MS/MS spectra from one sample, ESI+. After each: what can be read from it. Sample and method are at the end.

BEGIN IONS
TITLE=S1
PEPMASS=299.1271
81.070 62 C6H9+
93.072 62
107.050 999 C7H7O+
109.062 55
133.068 121
139.006 58
145.069 151
175.025 59
263.106 62 C18H15O2+ (2 H2O lost)
END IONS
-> Likely formula C18H18O4 ([M+H]+, ion C18H19O4+). A better scan would help confirm this. Confidence 0.82. Eluted at 262 s.
Ranked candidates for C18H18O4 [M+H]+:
- 0.06 Enterolactone, O=C1OCC(Cc2cccc(O)c2)C1Cc1cccc(O)c1
- 0.04 3,4-bis[(4-hydroxyphenyl)methyl]oxolan-2-one, O=C1OCC(Cc2ccc(O)cc2)C1Cc1ccc(O)cc1
- 0.90 something else

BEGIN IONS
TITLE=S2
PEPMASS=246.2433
88.075 76 C4H10NO+
106.087 130 C4H12NO2+
124.090 62
139.006 140
180.180 50
184.210 52
202.214 58
228.231 186 C14H30NO+ (H2O lost)
246.242 999 precursor
END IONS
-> Composition C14H32NO2+; not identified further. A better scan would help confirm this. Confidence 0.98. Eluted at 274 s.
Ranked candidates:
- 0.39 2-[decyl(2-hydroxyethyl)amino]ethanol, CCCCCCCCCCN(CCO)CCO as [M+H]+
- 0.11 Myristic acid, CCCCCCCCCCCCCC(=O)O as [M+NH4]+
- 0.50 something else

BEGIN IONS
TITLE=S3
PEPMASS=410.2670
109.102 26
155.009 73
223.096 29
238.253 999 C16H32N+
239.257 144
256.263 244 C16H34NO+
257.267 25
336.230 70 C16H35NO4P+ (C3H6O2 lost)
392.265 43
410.265 59 precursor
END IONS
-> Likely formula C19H40NO6P ([M+H]+, ion C19H41NO6P+). Confidence 0.80. Eluted at 358 s.

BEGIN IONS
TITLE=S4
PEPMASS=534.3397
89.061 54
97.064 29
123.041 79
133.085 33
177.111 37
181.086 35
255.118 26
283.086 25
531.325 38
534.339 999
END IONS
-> Unknown. Eluted at 407 s.

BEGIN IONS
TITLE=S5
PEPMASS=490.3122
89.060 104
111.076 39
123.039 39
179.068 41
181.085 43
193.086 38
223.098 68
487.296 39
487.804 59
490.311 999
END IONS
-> Low-mass fragments fit 89.060 C4H9O2+. Eluted at 407 s.

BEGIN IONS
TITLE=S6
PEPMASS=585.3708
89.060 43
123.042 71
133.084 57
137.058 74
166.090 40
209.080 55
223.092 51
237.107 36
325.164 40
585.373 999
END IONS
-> Low-mass fragments fit 89.060 C4H9O2+. Eluted at 431 s.

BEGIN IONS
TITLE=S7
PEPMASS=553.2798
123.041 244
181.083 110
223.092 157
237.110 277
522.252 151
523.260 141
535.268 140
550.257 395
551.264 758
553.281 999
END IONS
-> Ion formula probably C30H42NaO8+. A better scan would help confirm this. Eluted at 463 s.

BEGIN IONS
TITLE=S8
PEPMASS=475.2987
123.040 107
137.062 69
197.078 73
251.047 833 C12H12O4P+
252.050 128
307.110 999 C16H20O4P+
308.115 163
363.171 693 C20H28O4P+
364.172 127
419.229 90
END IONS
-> Likely formula C28H43O4P ([M+H]+, ion C28H44O4P+). Confidence 0.87. Eluted at 477 s.
Ranked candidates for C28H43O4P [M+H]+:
- 0.30 bis(2,4-ditert-butylphenyl) hydrogen phosphate, CC(C)(C)c1ccc(OP(=O)(O)Oc2ccc(C(C)(C)C)cc2C(C)(C)C)c(C(C)(C)C)c1
- 0.07 bis(2,6-ditert-butylphenyl) hydrogen phosphate, CC(C)(C)c1cccc(C(C)(C)C)c1OP(=O)(O)Oc1c(C(C)(C)C)cccc1C(C)(C)C
- 0.04 CC(C)(C)CC(C)(C)c1ccc(OP(=O)(O)Oc2ccc(C(C)(C)CC(C)(C)C)cc2)cc1
- 0.03 bis(3,5-ditert-butylphenyl) hydrogen phosphate, CC(C)(C)c1cc(OP(=O)(O)Oc2cc(C(C)(C)C)cc(C(C)(C)C)c2)cc(C(C)(C)C)c1
- 0.56 something else

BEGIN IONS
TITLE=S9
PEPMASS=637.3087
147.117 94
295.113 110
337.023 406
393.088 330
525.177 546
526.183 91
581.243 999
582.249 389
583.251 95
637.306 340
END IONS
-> Neutral losses: C4H8 to 581.243. Low-mass fragments fit 147.117 C11H15+. Eluted at 487 s.

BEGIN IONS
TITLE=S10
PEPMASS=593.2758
123.041 27
181.084 22
237.110 25
460.223 32
461.235 32 C29H33O5+
505.226 30 C30H33O7+ (C2H9NaO2 lost)
533.256 237 C32H37O7+ (H5NaO2 lost)
534.261 72
565.275 23 C31H42NaO8+ (CO lost)
593.277 999 precursor
END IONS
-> Ion formula probably C32H42NaO9+. A better scan would help confirm this. Confidence 0.73. Eluted at 490 s.

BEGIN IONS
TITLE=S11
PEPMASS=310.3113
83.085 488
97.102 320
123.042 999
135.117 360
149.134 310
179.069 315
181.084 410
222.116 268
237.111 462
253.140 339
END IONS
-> Ion formula probably C20H40NO+. A better scan would help confirm this. Some main peaks are unassigned, so the spectrum may be mixed. Eluted at 551 s.

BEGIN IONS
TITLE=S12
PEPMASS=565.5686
123.042 131
137.057 107
281.295 236 C18H37N2+
282.280 999 C18H36NO+
283.282 254
299.306 177 C18H39N2O+
309.325 134 C20H41N2+
310.311 959 C20H40NO+
311.314 239
327.336 250 C20H43N2O+
END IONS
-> Likely formula C36H72N2O2 ([M+H]+, ion C36H73N2O2+). Confidence 0.72. Eluted at 552 s.
Ranked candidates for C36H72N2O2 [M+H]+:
- 0.22 N-[2-(hexadecanoylamino)ethyl]octadecanamide, CCCCCCCCCCCCCCCCCC(=O)NCCNC(=O)CCCCCCCCCCCCCCC
- 0.09 N-[4-(hexadecanoylamino)butyl]hexadecanamide, CCCCCCCCCCCCCCCC(=O)NCCCCNC(=O)CCCCCCCCCCCCCCC
- 0.69 something else

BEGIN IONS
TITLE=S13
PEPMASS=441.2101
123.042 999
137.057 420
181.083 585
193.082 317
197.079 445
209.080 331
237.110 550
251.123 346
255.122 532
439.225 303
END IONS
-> Likely formula C20H34O9 ([M+Na]+, ion C20H34NaO9+). A better scan would help confirm this. Confidence 0.81. Eluted at 575 s.

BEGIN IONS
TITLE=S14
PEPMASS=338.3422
83.086 847 C6H11+
95.087 458 C7H11+
97.102 999 C7H13+
100.076 510 C5H10NO+
107.085 631 C8H11+
109.101 432 C8H13+
121.101 778 C9H13+
135.117 856 C10H15+
149.132 538 C11H17+
338.341 446 precursor
END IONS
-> Likely formula C22H43NO ([M+H]+, ion C22H44NO+). Confidence 0.96. Eluted at 578 s.

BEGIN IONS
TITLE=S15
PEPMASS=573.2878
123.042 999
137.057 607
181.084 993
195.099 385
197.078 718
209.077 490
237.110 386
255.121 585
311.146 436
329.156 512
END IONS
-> Ranked ion formulas (unconfirmed): C26H46NaO12+, score 0.11. Eluted at 583 s.

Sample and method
Species: Ceratotherium simum simum
Mass spectrometer: maXis
Study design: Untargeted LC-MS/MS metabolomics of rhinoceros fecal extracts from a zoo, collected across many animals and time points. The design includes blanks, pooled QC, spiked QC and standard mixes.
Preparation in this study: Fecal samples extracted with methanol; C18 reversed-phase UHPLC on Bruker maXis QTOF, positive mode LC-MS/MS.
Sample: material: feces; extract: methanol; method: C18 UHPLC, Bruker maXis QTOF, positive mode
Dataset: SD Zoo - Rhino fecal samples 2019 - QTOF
Tags: rhino, transition, fecal metabolome
MassIVE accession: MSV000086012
